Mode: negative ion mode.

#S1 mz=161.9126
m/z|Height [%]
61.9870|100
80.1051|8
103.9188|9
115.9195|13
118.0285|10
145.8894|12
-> Likely inorganic or metal-containing ion. The spectrum may be mixed. RT 0.7 min. CE 60.

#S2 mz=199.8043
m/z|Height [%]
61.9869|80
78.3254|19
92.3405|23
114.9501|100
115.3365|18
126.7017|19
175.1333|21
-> Likely inorganic or metal-containing ion. A better scan would help confirm this. RT 0.8 min. CE 60.

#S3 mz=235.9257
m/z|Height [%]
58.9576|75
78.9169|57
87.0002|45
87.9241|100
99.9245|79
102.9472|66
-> Likely inorganic or metal-containing ion. RT 0.8 min. CE 60.

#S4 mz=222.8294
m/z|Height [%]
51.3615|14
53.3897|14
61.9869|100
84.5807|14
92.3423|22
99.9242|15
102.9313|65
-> Likely inorganic or metal-containing ion. A better scan would help confirm this. RT 0.8 min. CE 60.

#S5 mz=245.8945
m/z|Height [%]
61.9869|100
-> Likely inorganic or metal-containing ion. RT 0.8 min. CE 60.

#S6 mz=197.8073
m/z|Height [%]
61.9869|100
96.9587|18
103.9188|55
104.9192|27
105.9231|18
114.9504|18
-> Likely inorganic or metal-containing ion. RT 0.7 min. CE 60.

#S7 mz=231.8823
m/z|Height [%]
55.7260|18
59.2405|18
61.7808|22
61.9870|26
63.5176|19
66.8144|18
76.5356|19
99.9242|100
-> Likely inorganic or metal-containing ion. A better scan would help confirm this. RT 0.7 min. CE 60.

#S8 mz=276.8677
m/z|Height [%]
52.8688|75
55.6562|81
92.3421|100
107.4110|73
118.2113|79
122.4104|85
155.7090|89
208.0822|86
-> Likely inorganic or metal-containing ion. A better scan would help confirm this. RT 0.8 min. CE 60.

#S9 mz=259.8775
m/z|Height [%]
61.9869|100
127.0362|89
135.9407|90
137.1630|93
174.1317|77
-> Likely inorganic or metal-containing ion. A better scan would help confirm this. RT 0.7 min. CE 60.

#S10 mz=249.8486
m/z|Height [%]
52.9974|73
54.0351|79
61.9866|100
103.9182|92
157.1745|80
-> Likely inorganic or metal-containing ion. A better scan would help confirm this. RT 0.8 min. CE 60.

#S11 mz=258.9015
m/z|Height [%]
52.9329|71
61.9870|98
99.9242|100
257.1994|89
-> Likely inorganic or metal-containing ion. RT 0.8 min. CE 60.

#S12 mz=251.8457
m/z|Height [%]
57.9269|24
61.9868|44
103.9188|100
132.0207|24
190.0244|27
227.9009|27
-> Likely inorganic or metal-containing ion. RT 0.6 min. CE 60.

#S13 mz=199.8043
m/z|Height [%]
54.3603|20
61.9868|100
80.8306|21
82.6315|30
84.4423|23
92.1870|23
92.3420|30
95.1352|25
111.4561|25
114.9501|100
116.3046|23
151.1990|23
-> Likely inorganic or metal-containing ion. A better scan would help confirm this. RT 0.6 min. CE 60.

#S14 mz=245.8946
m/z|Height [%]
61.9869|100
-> Likely inorganic or metal-containing ion. A better scan would help confirm this. RT 0.6 min. CE 60.

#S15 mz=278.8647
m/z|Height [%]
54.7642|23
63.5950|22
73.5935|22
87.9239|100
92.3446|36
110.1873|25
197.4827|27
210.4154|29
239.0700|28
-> Likely inorganic or metal-containing ion. A better scan would help confirm this. RT 0.6 min. CE 60.

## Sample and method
Species: Rattus norvegicus
MS platform: Thermo Q Exactive Orbitrap
Sample: treatment: normal saline (CCl4 model control); material: feces; time: 2 weeks; health: CCl4-induced liver fibrosis; chromatography: Reversed phase; ACQUITY UPLC HSS T3 (100 x 2.1mm, 1.8um)
Project: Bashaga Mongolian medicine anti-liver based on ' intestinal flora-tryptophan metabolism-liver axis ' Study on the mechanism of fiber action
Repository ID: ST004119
